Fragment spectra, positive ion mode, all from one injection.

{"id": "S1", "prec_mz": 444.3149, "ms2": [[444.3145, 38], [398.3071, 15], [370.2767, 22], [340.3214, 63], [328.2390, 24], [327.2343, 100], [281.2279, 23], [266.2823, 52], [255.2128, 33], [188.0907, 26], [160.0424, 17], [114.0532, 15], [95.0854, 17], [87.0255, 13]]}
Losses from the precursor: CH2O2 to 398.3071. Small ions: 95.0854 C7H11+. No confident formula. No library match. It comes off at 9.9 min.

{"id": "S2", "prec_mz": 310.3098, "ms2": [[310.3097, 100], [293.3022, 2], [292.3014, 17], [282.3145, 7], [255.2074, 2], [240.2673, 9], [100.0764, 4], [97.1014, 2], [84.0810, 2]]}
Ion formula C20H40NO+; adduct and structure open. It comes off at 9.9 min.

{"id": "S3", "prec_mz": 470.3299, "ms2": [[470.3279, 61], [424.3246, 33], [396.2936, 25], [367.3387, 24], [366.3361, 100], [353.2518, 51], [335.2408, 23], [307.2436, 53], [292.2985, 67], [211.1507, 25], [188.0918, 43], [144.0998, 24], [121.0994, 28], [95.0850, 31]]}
Small ions: 95.0850 C7H11+. No confident formula. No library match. It comes off at 10.0 min.

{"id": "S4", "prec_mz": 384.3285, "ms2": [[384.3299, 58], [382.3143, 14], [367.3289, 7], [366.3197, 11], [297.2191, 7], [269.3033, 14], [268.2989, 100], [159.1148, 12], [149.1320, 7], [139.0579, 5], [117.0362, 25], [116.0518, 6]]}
Small ions: 149.1320 C11H17+. Tentative formulas, best first: C23H46NOS+ (score 0.14, explains 48%). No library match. It comes off at 10.1 min.

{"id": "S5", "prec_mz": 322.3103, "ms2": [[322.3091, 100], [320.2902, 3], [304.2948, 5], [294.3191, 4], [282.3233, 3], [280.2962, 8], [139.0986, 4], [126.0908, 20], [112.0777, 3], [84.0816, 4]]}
Ion formula C21H40NO+; adduct and structure open. This scan alone may not settle the call. It comes off at 10.1 min.

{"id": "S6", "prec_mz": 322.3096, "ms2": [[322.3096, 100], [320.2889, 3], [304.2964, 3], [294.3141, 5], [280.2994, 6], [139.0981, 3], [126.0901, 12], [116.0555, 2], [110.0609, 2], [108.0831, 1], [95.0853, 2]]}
C21H40NO+; most likely C21H39NO as [M+H]+. No structure assigned. It comes off at 10.2 min.
Assigned peaks: 322.3096 C21H40NO+ (precursor); 294.3141 C20H40N+ (loss of CO); 280.2994 C19H38N+ (loss of C2H2O); 126.0901 C7H12NO+ (loss of C14H28); 95.0853 C7H11+

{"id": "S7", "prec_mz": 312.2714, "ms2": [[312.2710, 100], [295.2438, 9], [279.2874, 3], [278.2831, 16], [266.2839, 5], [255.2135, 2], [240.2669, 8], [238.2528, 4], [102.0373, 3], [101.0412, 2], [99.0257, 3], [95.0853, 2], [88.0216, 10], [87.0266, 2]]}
Tentative composition C19H38NS+. It comes off at 10.2 min.
Assigned peaks: 312.2710 C19H38NS+ (precursor); 295.2438 C19H35S+ (loss of NH3); 278.2831 C19H36N+ (loss of H2S); 266.2839 C18H36N+ (loss of CH2S); 255.2135 C16H31S+ (loss of C3H7N); 240.2669 C16H34N+ (loss of C3H4S); 238.2528 C16H32N+ (loss of C3H6S); 102.0373 C4H8NS+; 101.0412 C5H9S+; 99.0257 C5H7S+; 95.0853 C7H11+; 88.0216 C3H6NS+; 87.0266 C4H7S+
Candidates for C19H37NS [M+H]+, with the chance of each: 4-methyl-2-pentadecyl-2,5-dihydro-1,3-thiazole, CCCCCCCCCCCCCCCC1N=C(C)CS1: 0.47; other: 0.53

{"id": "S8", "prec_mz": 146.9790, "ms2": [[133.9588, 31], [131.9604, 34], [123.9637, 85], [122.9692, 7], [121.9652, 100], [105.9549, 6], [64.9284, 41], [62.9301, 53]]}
Likely inorganic or metal-containing ion. It comes off at 10.3 min.

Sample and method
Source given for the study: food metagenome
Acquired on: maXis
Study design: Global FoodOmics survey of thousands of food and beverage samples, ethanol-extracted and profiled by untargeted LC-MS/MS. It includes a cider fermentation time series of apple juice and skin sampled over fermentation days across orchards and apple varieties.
Material: food
Method: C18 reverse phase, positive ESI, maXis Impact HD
Extract: ethanol-water
Study: GFOP - Food - Plate1-26;28
